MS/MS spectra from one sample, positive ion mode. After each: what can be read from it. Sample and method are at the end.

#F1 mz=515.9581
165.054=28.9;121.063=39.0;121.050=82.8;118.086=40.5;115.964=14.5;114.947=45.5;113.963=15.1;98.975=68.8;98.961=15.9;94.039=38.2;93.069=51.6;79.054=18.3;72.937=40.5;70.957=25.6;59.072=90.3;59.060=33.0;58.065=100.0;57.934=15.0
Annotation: Low-mass fragments fit 59.060 C2H7N2+, 58.065 C3H8N+. Formula: undetermined. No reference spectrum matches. RT 23.6 min.

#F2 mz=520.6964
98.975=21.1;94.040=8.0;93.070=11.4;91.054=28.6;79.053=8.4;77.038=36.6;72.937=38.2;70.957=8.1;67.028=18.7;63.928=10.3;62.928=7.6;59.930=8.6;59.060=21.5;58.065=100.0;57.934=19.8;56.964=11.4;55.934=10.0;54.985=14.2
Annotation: Low-mass fragments fit 94.040 C4H4N3+, 93.070 C7H9+, 91.054 C7H7+, 59.060 C2H7N2+, 58.065 C3H8N+. Often a marker: 91.054 (benzyl or tropylium); isomers are possible. Formula: undetermined. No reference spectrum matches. RT 23.7 min.

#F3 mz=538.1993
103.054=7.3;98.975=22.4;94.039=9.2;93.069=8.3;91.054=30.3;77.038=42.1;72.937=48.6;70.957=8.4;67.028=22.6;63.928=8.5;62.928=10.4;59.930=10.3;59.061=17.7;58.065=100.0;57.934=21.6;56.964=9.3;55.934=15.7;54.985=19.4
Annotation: Low-mass fragments fit 91.054 C7H7+, 59.061 C2H7N2+, 58.065 C3H8N+. Often a marker: 91.054 (benzyl or tropylium); isomers are possible. Formula: undetermined. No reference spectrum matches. RT 23.7 min.

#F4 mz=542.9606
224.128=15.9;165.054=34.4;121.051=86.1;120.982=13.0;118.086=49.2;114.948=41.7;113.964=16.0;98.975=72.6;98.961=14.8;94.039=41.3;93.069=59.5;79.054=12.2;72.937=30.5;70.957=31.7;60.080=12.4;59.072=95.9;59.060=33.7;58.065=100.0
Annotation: Low-mass fragments fit 59.060 C2H7N2+, 58.065 C3H8N+. Formula: undetermined. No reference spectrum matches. RT 23.7 min.

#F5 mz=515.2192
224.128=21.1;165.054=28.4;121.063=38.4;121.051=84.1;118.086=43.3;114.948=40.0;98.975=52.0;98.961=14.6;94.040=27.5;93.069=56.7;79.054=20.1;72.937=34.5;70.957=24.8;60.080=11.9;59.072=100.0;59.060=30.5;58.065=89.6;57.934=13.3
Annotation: Low-mass fragments fit 118.086 C5H12NO2+, 94.040 C4H4N3+, 79.054 C6H7+, 59.060 C2H7N2+, 58.065 C3H8N+. Formula: undetermined. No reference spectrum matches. RT 23.7 min.

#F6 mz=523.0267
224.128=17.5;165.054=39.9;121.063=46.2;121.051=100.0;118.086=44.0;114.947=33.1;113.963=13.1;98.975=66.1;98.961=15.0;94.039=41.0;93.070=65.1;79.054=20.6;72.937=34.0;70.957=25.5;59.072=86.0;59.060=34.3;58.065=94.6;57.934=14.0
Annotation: Low-mass fragments fit 118.086 C5H12NO2+, 93.070 C7H9+, 79.054 C6H7+, 59.060 C2H7N2+, 58.065 C3H8N+. Formula: undetermined. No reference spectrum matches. RT 23.8 min.

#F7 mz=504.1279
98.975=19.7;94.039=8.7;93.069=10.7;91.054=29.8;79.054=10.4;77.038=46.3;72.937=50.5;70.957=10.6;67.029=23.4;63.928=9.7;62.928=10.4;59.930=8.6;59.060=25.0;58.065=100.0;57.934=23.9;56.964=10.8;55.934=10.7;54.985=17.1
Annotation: Low-mass fragments fit 91.054 C7H7+, 77.038 C6H5+, 59.060 C2H7N2+, 58.065 C3H8N+. Often a marker: 91.054 (benzyl or tropylium); isomers are possible. Formula: undetermined. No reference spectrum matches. RT 23.8 min.

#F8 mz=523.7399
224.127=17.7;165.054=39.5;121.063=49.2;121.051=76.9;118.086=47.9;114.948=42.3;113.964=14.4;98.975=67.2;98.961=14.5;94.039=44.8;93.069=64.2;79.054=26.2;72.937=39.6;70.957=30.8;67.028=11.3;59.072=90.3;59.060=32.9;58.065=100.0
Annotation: Low-mass fragments fit 118.086 C5H12NO2+, 58.065 C3H8N+. Formula: undetermined. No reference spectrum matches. RT 23.8 min.

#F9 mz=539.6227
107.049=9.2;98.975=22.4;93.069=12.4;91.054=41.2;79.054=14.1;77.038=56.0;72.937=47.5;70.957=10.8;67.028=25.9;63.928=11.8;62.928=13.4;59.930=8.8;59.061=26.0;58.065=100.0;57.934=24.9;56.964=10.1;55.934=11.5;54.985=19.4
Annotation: Low-mass fragments fit 107.049 C7H7O+, 91.054 C7H7+, 79.054 C6H7+, 59.061 C2H7N2+, 58.065 C3H8N+. Often a marker: 91.054 (benzyl or tropylium); isomers are possible. Formula: undetermined. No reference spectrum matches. RT 23.9 min.

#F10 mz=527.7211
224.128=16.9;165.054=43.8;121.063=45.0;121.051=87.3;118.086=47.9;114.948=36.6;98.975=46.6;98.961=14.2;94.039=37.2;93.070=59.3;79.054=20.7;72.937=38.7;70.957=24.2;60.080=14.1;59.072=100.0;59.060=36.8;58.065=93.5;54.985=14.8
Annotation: Likely inorganic or metal-containing ion. Estimated probability 0.80. RT 23.9 min.

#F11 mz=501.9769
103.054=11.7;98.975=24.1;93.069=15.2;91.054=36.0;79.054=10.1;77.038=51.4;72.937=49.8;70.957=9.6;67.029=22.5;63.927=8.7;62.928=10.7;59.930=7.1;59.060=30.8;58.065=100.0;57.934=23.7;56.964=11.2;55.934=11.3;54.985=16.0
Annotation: Low-mass fragments fit 103.054 C8H7+, 91.054 C7H7+, 77.038 C6H5+, 59.060 C2H7N2+, 58.065 C3H8N+. Often a marker: 91.054 (benzyl or tropylium); isomers are possible. Formula: undetermined. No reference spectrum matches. RT 23.9 min.

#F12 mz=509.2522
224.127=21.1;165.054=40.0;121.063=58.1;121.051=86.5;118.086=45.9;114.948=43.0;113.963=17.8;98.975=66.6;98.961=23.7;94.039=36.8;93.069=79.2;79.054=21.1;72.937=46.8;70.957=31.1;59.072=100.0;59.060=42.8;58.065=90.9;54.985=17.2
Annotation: Low-mass fragments fit 118.086 C5H12NO2+, 59.060 C2H7N2+. Formula: undetermined. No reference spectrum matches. RT 23.9 min.

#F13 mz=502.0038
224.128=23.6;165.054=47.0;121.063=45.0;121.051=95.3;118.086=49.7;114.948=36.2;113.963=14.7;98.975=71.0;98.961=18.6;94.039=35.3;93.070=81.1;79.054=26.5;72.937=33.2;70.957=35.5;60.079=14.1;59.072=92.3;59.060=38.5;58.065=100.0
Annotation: Low-mass fragments fit 118.086 C5H12NO2+, 93.070 C7H9+, 59.060 C2H7N2+, 58.065 C3H8N+. Formula: undetermined. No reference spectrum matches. RT 23.9 min.

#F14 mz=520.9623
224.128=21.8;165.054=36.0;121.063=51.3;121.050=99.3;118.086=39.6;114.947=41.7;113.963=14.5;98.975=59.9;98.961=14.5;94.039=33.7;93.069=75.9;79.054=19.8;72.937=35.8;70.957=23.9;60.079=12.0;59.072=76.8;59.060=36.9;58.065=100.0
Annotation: Low-mass fragments fit 79.054 C6H7+, 59.060 C2H7N2+. Formula: undetermined. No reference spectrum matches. RT 23.9 min.

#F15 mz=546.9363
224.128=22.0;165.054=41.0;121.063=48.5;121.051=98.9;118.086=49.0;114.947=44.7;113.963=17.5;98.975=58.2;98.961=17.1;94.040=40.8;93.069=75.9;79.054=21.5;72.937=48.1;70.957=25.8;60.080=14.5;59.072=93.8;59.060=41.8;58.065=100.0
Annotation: Low-mass fragments fit 118.086 C5H12NO2+, 79.054 C6H7+, 59.060 C2H7N2+, 58.065 C3H8N+. Formula: undetermined. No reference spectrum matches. RT 24.0 min.

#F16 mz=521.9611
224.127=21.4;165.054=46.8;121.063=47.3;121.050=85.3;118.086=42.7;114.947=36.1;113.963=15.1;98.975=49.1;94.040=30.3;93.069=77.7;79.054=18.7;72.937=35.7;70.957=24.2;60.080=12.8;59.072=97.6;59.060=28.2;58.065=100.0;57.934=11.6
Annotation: Low-mass fragments fit 94.040 C4H4N3+, 59.060 C2H7N2+, 58.065 C3H8N+. Formula: undetermined. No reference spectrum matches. RT 24.0 min.

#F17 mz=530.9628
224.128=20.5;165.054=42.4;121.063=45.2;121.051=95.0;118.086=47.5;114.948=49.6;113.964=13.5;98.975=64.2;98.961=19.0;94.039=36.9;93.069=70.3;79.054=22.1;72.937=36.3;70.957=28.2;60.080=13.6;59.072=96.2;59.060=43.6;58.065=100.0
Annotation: Low-mass fragments fit 118.086 C5H12NO2+, 79.054 C6H7+, 59.060 C2H7N2+. Formula: undetermined. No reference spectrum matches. RT 24.0 min.

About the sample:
Source given for the study: Water
Sample: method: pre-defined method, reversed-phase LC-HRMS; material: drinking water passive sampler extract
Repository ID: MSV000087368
